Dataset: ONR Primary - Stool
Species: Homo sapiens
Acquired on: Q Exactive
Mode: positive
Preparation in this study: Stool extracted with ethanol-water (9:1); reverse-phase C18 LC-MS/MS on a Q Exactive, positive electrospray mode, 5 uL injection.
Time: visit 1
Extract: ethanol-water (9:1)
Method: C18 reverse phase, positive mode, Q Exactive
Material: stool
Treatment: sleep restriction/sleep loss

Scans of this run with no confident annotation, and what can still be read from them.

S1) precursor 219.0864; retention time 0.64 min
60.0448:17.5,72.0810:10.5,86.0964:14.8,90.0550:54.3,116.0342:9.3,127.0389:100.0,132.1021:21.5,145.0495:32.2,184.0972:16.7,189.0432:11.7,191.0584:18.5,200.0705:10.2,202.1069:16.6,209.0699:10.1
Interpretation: Low-mass fragments fit 145.0495 C6H9O4+, 127.0389 C6H7O3+, 90.0550 C3H8NO2+, 72.0810 C4H10N+, 60.0448 C2H6NO+.

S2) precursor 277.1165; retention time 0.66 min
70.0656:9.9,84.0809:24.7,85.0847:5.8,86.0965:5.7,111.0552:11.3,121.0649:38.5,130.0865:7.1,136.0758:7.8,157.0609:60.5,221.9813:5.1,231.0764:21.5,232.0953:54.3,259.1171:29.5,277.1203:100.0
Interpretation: Mass differences fit CH3NO to 232.0953. Low-mass fragments fit 157.0609 C6H9N2O3+, 136.0758 C8H10NO+, 130.0865 C6H12NO2+, 121.0649 C8H9O+, 111.0552 C5H7N2O+, 86.0965 C5H12N+, 84.0809 C5H10N+, 70.0656 C4H8N+.

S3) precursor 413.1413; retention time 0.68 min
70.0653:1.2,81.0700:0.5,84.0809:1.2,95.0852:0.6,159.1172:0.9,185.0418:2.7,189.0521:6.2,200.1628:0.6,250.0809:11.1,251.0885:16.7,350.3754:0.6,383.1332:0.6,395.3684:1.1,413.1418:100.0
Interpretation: [M+Na]+ of C17H26O10; a weak lead is COc1cc(CC(O)CO)cc(OC)c1OC1OC(CO)C(O)C(O)C1O or something close to it.
Annotated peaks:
  413.1418 = C17H26NaO10+ precursor
  251.0885 = C11H16NaO5+
  250.0809 = C11H15NaO5+•
  189.0521 = C9H10NaO3+
  185.0418 = C6H10NaO5+
  159.1172 = C12H15+
Ranked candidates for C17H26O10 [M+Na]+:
  COc1cc(CC(O)CO)cc(OC)c1OC1OC(CO)C(O)C(O)C1O (0.62)
  none of these (0.38)

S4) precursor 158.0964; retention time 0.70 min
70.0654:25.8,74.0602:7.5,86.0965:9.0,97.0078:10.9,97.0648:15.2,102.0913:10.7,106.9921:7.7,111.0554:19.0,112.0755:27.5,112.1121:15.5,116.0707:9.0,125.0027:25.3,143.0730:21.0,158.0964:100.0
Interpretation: Ion formula C11H12N+; adduct and structure open. May be an in-source fragment.

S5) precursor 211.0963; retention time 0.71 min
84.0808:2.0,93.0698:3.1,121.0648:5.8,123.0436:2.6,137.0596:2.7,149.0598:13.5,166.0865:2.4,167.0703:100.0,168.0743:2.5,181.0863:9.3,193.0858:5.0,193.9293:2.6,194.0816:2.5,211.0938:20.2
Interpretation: Ion formula C11H15O4+; adduct and structure open. This scan alone may not settle the call.
Annotated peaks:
  193.0858 = C11H13O3+
  181.0863 = C10H13O3+
  167.0703 = C9H11O3+
  149.0598 = C9H9O2+
  121.0648 = C8H9O+

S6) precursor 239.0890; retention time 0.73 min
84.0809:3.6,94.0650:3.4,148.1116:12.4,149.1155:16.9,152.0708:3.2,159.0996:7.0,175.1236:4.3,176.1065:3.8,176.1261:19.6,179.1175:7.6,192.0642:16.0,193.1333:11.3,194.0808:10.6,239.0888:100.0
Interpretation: Low-mass fragments fit 94.0650 C6H8N+, 84.0809 C5H10N+.

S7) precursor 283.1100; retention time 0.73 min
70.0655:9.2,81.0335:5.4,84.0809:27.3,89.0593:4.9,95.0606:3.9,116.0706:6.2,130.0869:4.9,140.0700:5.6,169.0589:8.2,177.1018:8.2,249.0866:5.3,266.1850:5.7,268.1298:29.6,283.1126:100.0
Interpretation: Low-mass fragments fit 116.0706 C5H10NO2+, 95.0606 C5H7N2+, 89.0593 C4H9O2+, 84.0809 C5H10N+, 81.0335 C5H5O+, 70.0655 C4H8N+.

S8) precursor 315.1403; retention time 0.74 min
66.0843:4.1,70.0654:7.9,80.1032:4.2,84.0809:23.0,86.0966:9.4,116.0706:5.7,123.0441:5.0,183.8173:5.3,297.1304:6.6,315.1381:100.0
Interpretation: Mass differences fit H2O to 297.1304. Low-mass fragments fit 123.0441 C7H7O2+, 116.0706 C5H10NO2+, 86.0966 C5H12N+, 84.0809 C5H10N+, 70.0654 C4H8N+.

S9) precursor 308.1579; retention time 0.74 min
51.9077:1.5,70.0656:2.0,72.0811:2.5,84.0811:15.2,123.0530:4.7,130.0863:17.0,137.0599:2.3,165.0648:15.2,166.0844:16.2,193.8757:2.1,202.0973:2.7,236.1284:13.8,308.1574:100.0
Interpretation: Best ion formula, uncertain: C13H23N3NaO4+.
Annotated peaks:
  308.1574 = C13H23N3NaO4+ precursor
  236.1284 = C13H18NO3+
  202.0973 = C11H12N3O+
  166.0844 = C7H13NNaO2+
  137.0599 = C8H9O2+
  130.0863 = C6H12NO2+
  123.0530 = C4H8N2NaO+
  84.0811 = C5H10N+
  72.0811 = C4H10N+
  70.0656 = C4H8N+

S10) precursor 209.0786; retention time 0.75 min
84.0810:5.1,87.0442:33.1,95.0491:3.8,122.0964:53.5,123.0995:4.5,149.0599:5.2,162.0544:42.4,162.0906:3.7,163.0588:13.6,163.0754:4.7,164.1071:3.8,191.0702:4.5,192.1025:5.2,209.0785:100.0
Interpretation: Ion formula C9H14NaO4+; adduct and structure open. Another ion of the same compound would help confirm this.

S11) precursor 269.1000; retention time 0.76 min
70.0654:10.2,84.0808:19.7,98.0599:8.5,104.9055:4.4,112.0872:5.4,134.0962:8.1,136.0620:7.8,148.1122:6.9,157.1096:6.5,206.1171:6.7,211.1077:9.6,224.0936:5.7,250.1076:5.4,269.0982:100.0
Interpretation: Low-mass fragments fit 148.1122 C10H14N+, 136.0620 C5H6N5+, 134.0962 C9H12N+, 112.0872 C5H10N3+, 98.0599 C5H8NO+, 84.0808 C5H10N+, 70.0654 C4H8N+.

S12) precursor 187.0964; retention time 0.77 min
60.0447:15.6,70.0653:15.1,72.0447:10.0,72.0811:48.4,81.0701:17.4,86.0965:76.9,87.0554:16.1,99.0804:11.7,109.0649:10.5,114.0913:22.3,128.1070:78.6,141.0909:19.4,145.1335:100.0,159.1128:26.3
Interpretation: Mass differences fit CH2O2 to 141.0909. Low-mass fragments fit 141.0909 C8H13O2+, 114.0913 C6H12NO+, 109.0649 C7H9O+, 99.0804 C6H11O+, 81.0701 C6H9+, 70.0653 C4H8N+.

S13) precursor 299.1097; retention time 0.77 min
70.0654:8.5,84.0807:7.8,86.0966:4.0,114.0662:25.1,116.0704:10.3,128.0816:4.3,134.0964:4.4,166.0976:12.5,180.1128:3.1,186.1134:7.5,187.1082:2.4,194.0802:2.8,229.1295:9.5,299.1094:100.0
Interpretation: Formula candidates: C10H15N6O5+ (80% of fragment height). Top candidate: [M+H]+ of C10H14N6O5. Assuming C10H15N6O5+: fragment formulas: 187.1082 C8H15N2O3+, 180.1128 C9H14N3O+, 166.0976 C8H12N3O+, 128.0816 C5H10N3O+, 116.0704 C5H10NO2+, 114.0662 C4H8N3O+, 86.0966 C5H12N+, 84.0807 C5H10N+, 70.0654 C4H8N+.

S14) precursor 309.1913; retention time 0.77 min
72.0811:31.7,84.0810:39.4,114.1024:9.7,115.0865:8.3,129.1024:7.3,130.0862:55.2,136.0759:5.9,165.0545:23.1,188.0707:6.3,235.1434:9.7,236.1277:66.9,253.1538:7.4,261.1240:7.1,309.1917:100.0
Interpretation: Formula candidates: C15H25N4O3+ (83% of fragment height). Top candidate: [M+H]+ of C15H24N4O3. Assuming C15H25N4O3+: fragments: 253.1538 C13H21N2O3+, 236.1277 C13H18NO3+, 235.1434 C13H19N2O2+, 165.0545 C9H9O3+, 136.0759 C8H10NO+, 130.0862 C6H12NO2+, 129.1024 C6H13N2O+, 115.0865 C5H11N2O+, 114.1024 C5H12N3+, 84.0810 C5H10N+, 72.0811 C4H10N+.

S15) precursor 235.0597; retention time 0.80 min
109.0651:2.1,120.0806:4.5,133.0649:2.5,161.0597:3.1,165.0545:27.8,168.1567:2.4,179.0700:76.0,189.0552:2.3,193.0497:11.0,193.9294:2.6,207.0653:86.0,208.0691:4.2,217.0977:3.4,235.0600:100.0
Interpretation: Best ion formula, uncertain: C12H11O5+.
Annotated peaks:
  235.0600 = C12H11O5+ precursor
  207.0653 = C11H11O4+
  193.0497 = C10H9O4+
  179.0700 = C10H11O3+
  165.0545 = C9H9O3+

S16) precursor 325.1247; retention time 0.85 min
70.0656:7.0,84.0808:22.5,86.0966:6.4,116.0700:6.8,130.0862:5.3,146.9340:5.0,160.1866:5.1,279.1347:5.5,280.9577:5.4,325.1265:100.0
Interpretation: Low-mass fragments fit 130.0862 C6H12NO2+, 116.0700 C5H10NO2+, 86.0966 C5H12N+, 84.0808 C5H10N+, 70.0656 C4H8N+.

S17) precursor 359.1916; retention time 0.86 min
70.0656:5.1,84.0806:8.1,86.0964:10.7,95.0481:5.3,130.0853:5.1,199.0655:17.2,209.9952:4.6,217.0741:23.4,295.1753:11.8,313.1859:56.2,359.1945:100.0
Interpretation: Mass differences fit CH2O2 to 313.1859, CH2O2 + H2O to 295.1753. Low-mass fragments fit 86.0964 C5H12N+, 84.0806 C5H10N+, 70.0656 C4H8N+.

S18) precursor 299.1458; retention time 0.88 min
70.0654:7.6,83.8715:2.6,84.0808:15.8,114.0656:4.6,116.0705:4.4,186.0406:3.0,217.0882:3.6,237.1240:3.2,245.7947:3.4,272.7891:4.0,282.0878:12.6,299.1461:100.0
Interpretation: Low-mass fragments fit 116.0705 C5H10NO2+, 114.0656 C4H8N3O+, 84.0808 C5H10N+, 70.0654 C4H8N+.

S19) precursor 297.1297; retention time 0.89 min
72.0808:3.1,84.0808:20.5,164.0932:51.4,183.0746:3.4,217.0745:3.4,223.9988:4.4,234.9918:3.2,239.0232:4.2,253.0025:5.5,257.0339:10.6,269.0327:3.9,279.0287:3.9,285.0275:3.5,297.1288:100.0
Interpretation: Low-mass fragments fit 164.0932 C7H10N5+, 84.0808 C5H10N+, 72.0808 C4H10N+.

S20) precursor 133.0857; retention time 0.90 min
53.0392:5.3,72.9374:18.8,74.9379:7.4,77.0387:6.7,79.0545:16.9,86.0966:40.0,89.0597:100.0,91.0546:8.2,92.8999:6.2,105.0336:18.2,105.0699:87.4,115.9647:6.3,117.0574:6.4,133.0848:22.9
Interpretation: Mass differences fit 3 H2O to 79.0545. Low-mass fragments fit 89.0597 C4H9O2+.

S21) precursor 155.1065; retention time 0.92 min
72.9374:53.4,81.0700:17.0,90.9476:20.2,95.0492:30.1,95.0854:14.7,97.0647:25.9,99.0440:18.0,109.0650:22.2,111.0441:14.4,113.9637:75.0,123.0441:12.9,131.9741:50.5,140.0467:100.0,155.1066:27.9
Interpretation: Ion C9H15O2+, likely [M+H]+ of C9H14O2; structure open. Some main peaks are unassigned, so the spectrum may be mixed.

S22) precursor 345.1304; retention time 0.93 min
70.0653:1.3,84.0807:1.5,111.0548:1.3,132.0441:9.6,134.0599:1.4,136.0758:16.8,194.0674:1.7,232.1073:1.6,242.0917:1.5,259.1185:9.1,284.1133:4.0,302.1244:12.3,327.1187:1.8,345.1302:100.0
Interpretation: Mass differences fit HNCO to 302.1244. Formula candidates: C15H17N6O4+ (90% of fragment height). Top candidate: [M+H]+ of C15H16N6O4. Assuming C15H17N6O4+: fragments: 302.1244 C14H16N5O3+, 284.1133 C14H14N5O2+, 259.1185 C13H15N4O2+, 242.0917 C13H12N3O2+, 232.1073 C12H14N3O2+, 194.0674 C7H8N5O2+, 136.0758 C8H10NO+, 134.0599 C8H8NO+, 132.0441 C8H6NO+, 111.0548 C5H7N2O+, 84.0807 C5H10N+, 70.0653 C4H8N+.

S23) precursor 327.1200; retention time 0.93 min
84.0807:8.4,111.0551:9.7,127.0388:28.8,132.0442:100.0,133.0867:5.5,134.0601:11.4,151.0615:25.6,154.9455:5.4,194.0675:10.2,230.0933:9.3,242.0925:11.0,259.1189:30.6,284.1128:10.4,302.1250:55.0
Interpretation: Low-mass fragments fit 151.0615 C6H7N4O+, 127.0388 C6H7O3+, 111.0551 C5H7N2O+, 84.0807 C5H10N+.

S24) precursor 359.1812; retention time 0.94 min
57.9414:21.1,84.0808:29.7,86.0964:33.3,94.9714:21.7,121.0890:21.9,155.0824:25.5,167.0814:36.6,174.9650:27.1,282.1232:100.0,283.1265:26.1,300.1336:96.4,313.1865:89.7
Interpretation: Low-mass fragments fit 167.0814 C8H11N2O2+, 86.0964 C5H12N+, 84.0808 C5H10N+.

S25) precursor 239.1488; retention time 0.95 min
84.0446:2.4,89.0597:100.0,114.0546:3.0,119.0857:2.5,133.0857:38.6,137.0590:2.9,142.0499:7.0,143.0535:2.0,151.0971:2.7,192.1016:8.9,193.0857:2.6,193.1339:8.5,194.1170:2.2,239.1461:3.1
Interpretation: [M+H]+ of C10H22O6; best candidate, uncertain: pentaethylene glycol, OCCOCCOCCOCCOCCO.
Annotated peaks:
  239.1461 = C10H23O6+ precursor
  133.0857 = C6H13O3+
  89.0597 = C4H9O2+
Ranked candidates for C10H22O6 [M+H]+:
  pentaethylene glycol, OCCOCCOCCOCCOCCO (0.61)
  none of these (0.39)

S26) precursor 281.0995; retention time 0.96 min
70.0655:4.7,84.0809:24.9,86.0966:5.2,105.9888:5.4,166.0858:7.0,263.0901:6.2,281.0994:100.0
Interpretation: Mass differences fit H2O to 263.0901. Low-mass fragments fit 86.0966 C5H12N+, 84.0809 C5H10N+, 70.0655 C4H8N+.

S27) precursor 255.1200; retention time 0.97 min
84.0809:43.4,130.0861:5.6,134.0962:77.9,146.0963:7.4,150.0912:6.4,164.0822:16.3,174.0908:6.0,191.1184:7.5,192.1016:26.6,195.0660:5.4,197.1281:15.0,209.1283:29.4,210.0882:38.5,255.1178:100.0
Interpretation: Low-mass fragments fit 150.0912 C9H12NO+, 146.0963 C10H12N+, 134.0962 C9H12N+, 130.0861 C6H12NO2+, 84.0809 C5H10N+.

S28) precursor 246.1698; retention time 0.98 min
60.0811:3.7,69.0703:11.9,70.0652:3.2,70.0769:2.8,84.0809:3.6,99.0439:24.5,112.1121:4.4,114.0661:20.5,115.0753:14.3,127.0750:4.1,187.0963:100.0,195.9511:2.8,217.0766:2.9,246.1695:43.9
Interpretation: Ion C12H24NO4+, likely [M]+ of C12H24NO4; structure open.
Annotated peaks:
  246.1695 = C12H24NO4+ precursor
  187.0963 = C9H15O4+
  127.0750 = C7H11O2+
  115.0753 = C6H11O2+
  112.1121 = C7H14N+
  99.0439 = C5H7O2+
  69.0703 = C5H9+

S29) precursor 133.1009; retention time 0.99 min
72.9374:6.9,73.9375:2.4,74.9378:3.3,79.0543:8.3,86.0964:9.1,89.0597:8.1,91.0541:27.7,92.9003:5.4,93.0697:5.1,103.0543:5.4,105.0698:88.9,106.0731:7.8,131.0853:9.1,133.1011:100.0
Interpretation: Mass differences fit C2H4 to 105.0698, C3H6 to 91.0541. Low-mass fragments fit 131.0853 C10H11+, 105.0698 C8H9+, 103.0543 C8H7+, 93.0697 C7H9+, 91.0541 C7H7+, 79.0543 C6H7+.
